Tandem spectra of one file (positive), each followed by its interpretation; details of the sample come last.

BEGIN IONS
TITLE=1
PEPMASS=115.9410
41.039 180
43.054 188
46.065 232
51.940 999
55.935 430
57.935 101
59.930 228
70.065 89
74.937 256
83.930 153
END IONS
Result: Likely inorganic or metal-containing ion. It comes off at 18.2 min.

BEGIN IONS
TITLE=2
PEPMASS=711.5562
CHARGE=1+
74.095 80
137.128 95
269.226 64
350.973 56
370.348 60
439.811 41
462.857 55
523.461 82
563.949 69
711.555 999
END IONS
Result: Low-mass fragments fit 74.095 C4H12N+. No confident formula. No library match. It comes off at 18.0 min.

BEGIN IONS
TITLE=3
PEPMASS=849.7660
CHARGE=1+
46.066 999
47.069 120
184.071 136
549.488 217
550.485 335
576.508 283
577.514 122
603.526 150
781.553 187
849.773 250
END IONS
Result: Low-mass fragments fit 46.066 C2H8N+. No confident formula. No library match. It comes off at 18.4 min.

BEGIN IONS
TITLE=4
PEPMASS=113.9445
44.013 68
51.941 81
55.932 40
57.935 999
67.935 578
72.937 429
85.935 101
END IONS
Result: Likely inorganic or metal-containing ion. It comes off at 16.1 min.

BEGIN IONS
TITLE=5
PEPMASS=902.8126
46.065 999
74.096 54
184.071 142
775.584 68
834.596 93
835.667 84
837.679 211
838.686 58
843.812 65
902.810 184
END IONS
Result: Low-mass fragments fit 74.096 C4H12N+, 46.065 C2H8N+. No confident formula. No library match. It comes off at 17.6 min.

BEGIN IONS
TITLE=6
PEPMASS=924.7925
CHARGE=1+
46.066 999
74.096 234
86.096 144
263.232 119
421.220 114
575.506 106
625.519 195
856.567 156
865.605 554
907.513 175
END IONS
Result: Low-mass fragments fit 86.096 C5H12N+, 74.096 C4H12N+, 46.066 C2H8N+. No confident formula. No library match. It comes off at 17.8 min.

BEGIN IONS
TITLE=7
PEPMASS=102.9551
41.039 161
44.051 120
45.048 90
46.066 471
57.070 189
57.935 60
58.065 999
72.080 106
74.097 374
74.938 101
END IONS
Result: No confident formula. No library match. It comes off at 17.7 min.

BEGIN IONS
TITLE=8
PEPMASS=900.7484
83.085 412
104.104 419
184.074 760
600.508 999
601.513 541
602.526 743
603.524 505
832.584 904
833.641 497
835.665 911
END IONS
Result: Low-mass fragments fit 83.085 C6H11+. No confident formula. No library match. It comes off at 16.5 min.

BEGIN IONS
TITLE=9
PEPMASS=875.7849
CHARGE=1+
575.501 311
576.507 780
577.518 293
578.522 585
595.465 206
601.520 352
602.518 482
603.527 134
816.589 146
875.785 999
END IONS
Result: No confident formula. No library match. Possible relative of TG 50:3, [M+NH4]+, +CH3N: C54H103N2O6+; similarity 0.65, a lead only. It comes off at 18.1 min.

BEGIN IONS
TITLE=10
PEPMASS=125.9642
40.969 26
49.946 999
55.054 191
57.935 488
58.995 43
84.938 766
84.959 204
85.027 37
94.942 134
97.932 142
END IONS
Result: Likely inorganic or metal-containing ion. It comes off at 17.5 min.

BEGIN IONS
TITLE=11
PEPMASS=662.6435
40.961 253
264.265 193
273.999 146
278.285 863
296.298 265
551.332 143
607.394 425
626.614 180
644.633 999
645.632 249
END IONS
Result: Probably Cer 43:2;O2, C43H83NO3, as [M+H]+. It comes off at 17.1 min.

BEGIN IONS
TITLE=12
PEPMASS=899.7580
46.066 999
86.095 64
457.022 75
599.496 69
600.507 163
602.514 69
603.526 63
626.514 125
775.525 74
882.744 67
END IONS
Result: Low-mass fragments fit 46.066 C2H8N+. No confident formula. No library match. It comes off at 18.4 min.

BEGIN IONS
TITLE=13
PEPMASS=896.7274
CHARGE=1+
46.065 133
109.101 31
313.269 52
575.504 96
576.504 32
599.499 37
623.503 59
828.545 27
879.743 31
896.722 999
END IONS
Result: Low-mass fragments fit 109.101 C8H13+, 46.065 C2H8N+. No confident formula. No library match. It comes off at 18.3 min.

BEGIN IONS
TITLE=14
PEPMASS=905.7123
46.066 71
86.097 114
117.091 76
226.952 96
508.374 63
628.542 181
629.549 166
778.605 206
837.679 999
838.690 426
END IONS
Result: Low-mass fragments fit 86.097 C5H12N+, 46.066 C2H8N+. No confident formula. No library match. It comes off at 18.0 min.

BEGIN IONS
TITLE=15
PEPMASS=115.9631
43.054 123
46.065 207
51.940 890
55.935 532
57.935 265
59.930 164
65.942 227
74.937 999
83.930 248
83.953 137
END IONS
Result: Likely inorganic or metal-containing ion. It comes off at 17.2 min.

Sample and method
Sample origin: Homo sapiens
Instrument: 6545 Q-TOF LC/MS
Method: reversed-phase LC
Dose: 5 uL injection
Project: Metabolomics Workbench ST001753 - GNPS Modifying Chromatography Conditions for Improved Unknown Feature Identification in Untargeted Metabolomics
